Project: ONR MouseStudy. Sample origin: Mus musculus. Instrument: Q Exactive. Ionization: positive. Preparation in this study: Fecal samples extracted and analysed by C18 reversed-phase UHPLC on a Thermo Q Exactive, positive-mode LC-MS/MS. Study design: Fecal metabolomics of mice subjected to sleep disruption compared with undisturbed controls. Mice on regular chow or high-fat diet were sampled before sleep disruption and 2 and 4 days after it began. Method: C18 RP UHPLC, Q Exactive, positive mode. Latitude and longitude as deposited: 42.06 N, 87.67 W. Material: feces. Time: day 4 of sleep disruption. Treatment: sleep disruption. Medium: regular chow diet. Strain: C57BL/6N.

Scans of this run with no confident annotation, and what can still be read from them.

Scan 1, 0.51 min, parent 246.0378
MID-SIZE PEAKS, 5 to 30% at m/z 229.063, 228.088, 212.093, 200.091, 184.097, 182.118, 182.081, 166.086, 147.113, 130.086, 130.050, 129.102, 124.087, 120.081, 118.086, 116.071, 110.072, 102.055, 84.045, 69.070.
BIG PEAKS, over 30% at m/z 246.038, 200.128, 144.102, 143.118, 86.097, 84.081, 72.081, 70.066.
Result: Composition C10H9NNaO5+; not identified further. Another ion of the same compound would help confirm this. Much of the strong signal is not assigned to this ion.

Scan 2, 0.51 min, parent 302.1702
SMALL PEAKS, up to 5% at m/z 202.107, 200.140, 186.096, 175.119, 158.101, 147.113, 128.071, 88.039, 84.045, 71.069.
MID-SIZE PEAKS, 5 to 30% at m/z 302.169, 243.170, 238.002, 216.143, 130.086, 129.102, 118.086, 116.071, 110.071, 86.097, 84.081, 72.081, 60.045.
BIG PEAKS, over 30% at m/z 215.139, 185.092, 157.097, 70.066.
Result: Likely Ser-Pro-Val, CC(C)C(NC(=O)C1CCCN1C(=O)C(N)CO)C(=O)O or a close isomer (C13H23N3O5, [M+H]+). Class: Carboxylic acids and derivatives. (p = 0.70).
Structure candidates for C13H23N3O5 [M+H]+, most likely first: 70% Ser-Pro-Val, CC(C)C(NC(=O)C1CCCN1C(=O)C(N)CO)C(=O)O; 30% not listed

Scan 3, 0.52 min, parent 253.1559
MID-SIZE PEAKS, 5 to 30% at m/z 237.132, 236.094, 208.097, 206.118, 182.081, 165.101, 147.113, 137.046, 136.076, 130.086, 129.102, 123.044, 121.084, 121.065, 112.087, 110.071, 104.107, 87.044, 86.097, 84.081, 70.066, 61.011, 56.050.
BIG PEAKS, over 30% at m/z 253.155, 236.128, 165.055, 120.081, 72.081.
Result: Precursor loses NH3 to 236.128. Likely N-(4-aminobutyl)-3-(3,4-dihydroxyphenyl)propanimidic acid, NCCCCNC(=O)CCc1ccc(O)c(O)c1 (C13H20N2O3, [M+H]+). (p = 0.71).
Structure candidates for C13H20N2O3 [M+H]+, most likely first: 71% N-(4-aminobutyl)-3-(3,4-dihydroxyphenyl)propanimidic acid, NCCCCNC(=O)CCc1ccc(O)c(O)c1; 29% not listed

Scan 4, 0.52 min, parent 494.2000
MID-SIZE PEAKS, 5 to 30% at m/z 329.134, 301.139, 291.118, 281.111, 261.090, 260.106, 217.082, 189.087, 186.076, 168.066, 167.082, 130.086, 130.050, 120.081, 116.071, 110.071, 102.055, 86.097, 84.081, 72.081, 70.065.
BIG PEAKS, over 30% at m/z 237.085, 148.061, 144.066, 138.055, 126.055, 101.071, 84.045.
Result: Tentatively CC(=O)NC1C(O)OC(CO)C(O)C1OC(C)C(=O)NC(C)C(=O)NC(CCC(=O)O)C(=O)O or a related isomer (C19H31N3O12, [M+H]+). (p = 0.51).
Structure candidates for C19H31N3O12 [M+H]+, most likely first: 28% CC(=O)NC1C(O)OC(CO)C(O)C1OC(C)C(=O)NC(C)C(=O)NC(CCC(=O)O)C(=O)O; 72% not listed

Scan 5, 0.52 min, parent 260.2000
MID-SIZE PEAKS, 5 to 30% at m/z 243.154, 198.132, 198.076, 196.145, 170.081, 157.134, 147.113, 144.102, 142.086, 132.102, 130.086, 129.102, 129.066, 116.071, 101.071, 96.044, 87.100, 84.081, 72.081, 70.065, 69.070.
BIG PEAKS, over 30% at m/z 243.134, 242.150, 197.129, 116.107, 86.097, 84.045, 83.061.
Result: By mass alone: 86.097 C5H12N+, 84.081 C5H10N+, 84.045 C4H6NO+. Often a marker: 86.097 (leucine or isoleucine immonium), 84.081 (lysine or pipecolate immonium), 84.045 (glutamate or glutamine fragment); isomers are possible.

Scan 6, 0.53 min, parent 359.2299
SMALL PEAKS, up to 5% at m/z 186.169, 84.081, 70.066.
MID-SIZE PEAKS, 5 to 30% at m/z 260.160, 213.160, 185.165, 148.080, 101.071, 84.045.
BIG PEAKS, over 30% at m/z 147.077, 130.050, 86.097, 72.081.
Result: Likely formula C16H30N4O5 ([M+H]+, ion C16H31N4O5+). (p = 1.00).
Structure candidates for C16H30N4O5 [M+H]+, most likely first: 21% Val-Leu-Gln, CC(C)CC(NC(=O)C(N)C(C)C)C(=O)NC(CCC(N)=O)C(=O)O; 12% Val-Ile-Gln, CCC(C)C(NC(=O)C(N)C(C)C)C(=O)NC(CCC(N)=O)C(=O)O; 67% not listed

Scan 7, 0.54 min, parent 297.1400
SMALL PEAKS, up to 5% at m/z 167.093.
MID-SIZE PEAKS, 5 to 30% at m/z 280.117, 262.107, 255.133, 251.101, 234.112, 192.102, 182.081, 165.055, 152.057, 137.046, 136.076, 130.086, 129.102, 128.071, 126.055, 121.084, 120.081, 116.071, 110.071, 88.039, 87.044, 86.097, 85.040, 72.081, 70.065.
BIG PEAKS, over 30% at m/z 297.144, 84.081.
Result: By mass alone: 120.081 C8H10N+, 84.081 C5H10N+, 70.065 C4H8N+. Often a marker: 120.081 (phenylalanine immonium), 84.081 (lysine or pipecolate immonium), 70.065 (proline immonium); isomers are possible. Tentative formulas, best first: C13H21N4O2S+ 0.12.

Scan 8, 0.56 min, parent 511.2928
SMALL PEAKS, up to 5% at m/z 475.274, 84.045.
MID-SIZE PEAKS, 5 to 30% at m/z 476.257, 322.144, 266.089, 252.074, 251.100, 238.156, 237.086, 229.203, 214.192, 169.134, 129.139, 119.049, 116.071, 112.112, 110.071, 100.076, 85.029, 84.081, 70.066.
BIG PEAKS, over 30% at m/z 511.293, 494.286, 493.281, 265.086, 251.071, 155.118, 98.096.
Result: Precursor loses H2O to 493.281. Likely formula C28H38N4O5 ([M+H]+, ion C28H39N4O5+). (p = 0.76)

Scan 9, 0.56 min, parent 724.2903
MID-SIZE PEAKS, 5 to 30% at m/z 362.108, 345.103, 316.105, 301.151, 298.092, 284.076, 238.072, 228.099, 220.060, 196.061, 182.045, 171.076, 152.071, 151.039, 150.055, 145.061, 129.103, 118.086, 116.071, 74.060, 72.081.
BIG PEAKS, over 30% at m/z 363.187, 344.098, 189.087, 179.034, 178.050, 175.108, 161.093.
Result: By mass alone: 118.086 C5H12NO2+, 116.071 C5H10NO2+, 74.060 C3H8NO+.

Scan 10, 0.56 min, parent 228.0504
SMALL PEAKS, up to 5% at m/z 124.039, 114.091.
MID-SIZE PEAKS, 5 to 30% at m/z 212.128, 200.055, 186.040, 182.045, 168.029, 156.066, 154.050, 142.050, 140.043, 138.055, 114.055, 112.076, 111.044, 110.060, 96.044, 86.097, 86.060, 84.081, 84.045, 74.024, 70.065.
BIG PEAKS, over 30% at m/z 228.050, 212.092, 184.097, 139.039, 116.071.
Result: Precursor loses CO to 200.055, CH2O2 to 182.045, C2H2O3 to 154.050. Likely formula C9H9NO6 ([M+H]+, ion C9H10NO6+).

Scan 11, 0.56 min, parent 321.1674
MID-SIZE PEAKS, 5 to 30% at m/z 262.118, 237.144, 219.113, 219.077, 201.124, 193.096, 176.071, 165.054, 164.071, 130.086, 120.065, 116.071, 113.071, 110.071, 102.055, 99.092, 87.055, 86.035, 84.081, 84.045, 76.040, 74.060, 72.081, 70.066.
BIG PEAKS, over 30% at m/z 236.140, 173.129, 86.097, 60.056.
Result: By mass alone: 86.097 C5H12N+, 84.081 C5H10N+, 70.066 C4H8N+. Often a marker: 86.097 (leucine or isoleucine immonium), 84.081 (lysine or pipecolate immonium), 70.066 (proline immonium); isomers are possible. Tentative formulas, best first: C14H21N6O3+ 0.10.

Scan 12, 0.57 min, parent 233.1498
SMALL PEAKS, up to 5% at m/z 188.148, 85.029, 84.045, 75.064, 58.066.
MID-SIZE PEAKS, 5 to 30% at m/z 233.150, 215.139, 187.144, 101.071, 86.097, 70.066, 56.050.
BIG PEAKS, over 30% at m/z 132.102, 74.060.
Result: Precursor loses CH2O2 to 187.144. Likely formula C10H20N2O4 ([M+H]+, ion C10H21N2O4+). (p = 0.98).
Structure candidates for C10H20N2O4 [M+H]+, most likely first: 30% Threonylleucine, CC(C)CC(NC(=O)C(N)C(C)O)C(=O)O; 10% Thr-Ile, CCC(C)C(NC(=O)C(N)C(C)O)C(=O)O; 60% not listed

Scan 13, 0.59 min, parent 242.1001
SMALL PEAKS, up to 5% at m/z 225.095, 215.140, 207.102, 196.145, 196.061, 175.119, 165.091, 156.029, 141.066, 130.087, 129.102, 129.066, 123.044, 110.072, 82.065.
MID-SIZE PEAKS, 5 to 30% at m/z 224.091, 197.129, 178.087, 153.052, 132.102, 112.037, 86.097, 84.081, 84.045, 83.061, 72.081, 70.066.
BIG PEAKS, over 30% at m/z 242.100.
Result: Composition C9H17NNaO5+; not identified further. (p = 0.99)

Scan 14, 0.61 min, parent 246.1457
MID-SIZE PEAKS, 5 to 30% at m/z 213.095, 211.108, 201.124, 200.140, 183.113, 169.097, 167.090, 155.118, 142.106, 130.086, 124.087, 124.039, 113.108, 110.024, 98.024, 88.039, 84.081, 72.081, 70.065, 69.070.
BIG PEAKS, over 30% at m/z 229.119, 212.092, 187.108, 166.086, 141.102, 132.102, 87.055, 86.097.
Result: Precursor loses NH3 to 229.119, H2O + NH3 to 211.108, CH3NO to 201.124, CH2O2 to 200.140. Tentatively Asn-Leu, CC(C)CC(NC(=O)C(N)CC(N)=O)C(=O)O or a related isomer (C10H19N3O4, [M+H]+). (p = 0.52).
Structure candidates for C10H19N3O4 [M+H]+, most likely first: 40% Asn-Leu, CC(C)CC(NC(=O)C(N)CC(N)=O)C(=O)O; 5% Asparaginyl-Isoleucine, CCC(C)C(NC(=O)C(N)CC(N)=O)C(=O)O; 55% not listed

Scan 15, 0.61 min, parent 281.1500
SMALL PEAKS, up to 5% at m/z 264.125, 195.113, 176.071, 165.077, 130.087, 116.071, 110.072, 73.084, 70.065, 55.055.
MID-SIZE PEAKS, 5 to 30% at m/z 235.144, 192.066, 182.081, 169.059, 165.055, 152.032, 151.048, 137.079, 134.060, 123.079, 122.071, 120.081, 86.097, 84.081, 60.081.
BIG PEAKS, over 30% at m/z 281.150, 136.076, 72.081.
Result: Precursor loses CH2O2 to 235.144. Likely Val-Tyr, CC(C)C(N)C(=O)NC(Cc1ccc(O)cc1)C(=O)O or a close isomer (C14H20N2O4, [M+H]+). Class: Carboxylic acids and derivatives. (p = 0.71).
Structure candidates for C14H20N2O4 [M+H]+, most likely first: 71% Val-Tyr, CC(C)C(N)C(=O)NC(Cc1ccc(O)cc1)C(=O)O; 29% not listed

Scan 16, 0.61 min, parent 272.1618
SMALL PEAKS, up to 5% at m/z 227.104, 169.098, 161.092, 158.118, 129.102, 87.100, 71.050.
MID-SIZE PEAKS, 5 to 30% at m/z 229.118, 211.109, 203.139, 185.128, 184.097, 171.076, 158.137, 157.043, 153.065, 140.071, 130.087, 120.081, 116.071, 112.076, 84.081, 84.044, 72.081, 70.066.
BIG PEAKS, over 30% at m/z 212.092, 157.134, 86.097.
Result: Tentative composition C12H22N3O4+. Another ion of the same compound would help confirm this. (p = 0.50)

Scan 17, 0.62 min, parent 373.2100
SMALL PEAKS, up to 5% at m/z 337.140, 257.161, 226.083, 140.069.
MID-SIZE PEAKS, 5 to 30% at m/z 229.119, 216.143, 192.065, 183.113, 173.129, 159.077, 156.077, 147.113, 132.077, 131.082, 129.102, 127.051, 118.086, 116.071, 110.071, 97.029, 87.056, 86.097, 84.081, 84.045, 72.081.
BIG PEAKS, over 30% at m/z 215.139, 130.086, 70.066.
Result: Tentative composition C16H29N4O6+. (p = 0.74)

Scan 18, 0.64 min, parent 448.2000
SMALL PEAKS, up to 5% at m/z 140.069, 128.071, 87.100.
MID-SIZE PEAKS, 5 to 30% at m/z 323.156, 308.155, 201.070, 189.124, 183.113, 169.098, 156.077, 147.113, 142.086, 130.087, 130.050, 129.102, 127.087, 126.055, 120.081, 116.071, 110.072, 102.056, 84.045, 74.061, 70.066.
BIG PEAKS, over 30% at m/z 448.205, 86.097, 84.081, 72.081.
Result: By mass alone: 86.097 C5H12N+, 84.081 C5H10N+, 72.081 C4H10N+. Often a marker: 86.097 (leucine or isoleucine immonium), 84.081 (lysine or pipecolate immonium); isomers are possible.

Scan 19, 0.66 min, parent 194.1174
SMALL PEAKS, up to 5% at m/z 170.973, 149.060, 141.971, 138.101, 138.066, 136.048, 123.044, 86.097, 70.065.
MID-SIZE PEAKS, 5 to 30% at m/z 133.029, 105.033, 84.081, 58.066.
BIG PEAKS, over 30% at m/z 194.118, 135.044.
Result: Precursor loses C3H9N to 135.044. Likely formula C11H15NO2 ([M+H]+, ion C11H16NO2+). (p = 0.85).
Structure candidates, most likely first: 17% 3,4-Methylenedioxy-N-methylamphetamine (MDMA), CNC(C)Cc1ccc2c(c1)OCO2 as [M+H]+; 4% (3-carboxyphenyl)methyl-trimethylazanium, C[N+](C)(C)Cc1cccc(C(=O)O)c1 as [M]+; 3% 1,3-Benzodioxolylbutanamine, CCC(N)Cc1ccc2c(c1)OCO2 as [M+H]+; 76% not listed
